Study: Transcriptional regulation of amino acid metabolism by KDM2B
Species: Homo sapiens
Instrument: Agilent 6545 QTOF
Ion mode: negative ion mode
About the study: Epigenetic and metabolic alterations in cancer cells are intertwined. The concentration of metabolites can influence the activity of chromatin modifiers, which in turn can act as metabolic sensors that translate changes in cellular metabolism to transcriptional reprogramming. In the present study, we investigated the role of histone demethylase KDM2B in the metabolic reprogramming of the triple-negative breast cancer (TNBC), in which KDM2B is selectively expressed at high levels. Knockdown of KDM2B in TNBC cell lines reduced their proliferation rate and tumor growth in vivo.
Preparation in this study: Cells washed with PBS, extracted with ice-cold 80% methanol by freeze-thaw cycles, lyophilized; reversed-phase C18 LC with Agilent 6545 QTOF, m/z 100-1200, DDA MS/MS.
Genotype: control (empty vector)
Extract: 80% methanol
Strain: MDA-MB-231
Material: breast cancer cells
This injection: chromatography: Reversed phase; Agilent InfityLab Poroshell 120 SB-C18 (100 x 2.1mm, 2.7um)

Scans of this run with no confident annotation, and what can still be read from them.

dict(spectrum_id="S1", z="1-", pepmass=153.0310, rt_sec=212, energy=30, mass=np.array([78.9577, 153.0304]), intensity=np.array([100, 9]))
Likely inorganic or metal-containing ion.

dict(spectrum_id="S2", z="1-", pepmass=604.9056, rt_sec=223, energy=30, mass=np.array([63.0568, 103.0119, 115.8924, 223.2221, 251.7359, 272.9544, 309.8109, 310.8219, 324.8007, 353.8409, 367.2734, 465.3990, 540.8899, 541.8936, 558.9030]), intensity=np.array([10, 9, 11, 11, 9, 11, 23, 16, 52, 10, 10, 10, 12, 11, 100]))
Likely inorganic or metal-containing ion.

dict(spectrum_id="S3", z="1-", pepmass=210.0764, rt_sec=229, energy=30, mass=np.array([77.0260, 78.9576, 89.0036, 142.9914, 145.0073, 147.0442, 149.8663, 164.0710, 164.9841, 170.9862]), intensity=np.array([11, 11, 12, 10, 18, 27, 11, 100, 14, 12]), annotation=["C5H3N-•", "", "", "", "", "C9H7O2-", "", "C9H10NO2-", "", ""])
Ion formula probably C10H12NO4-.
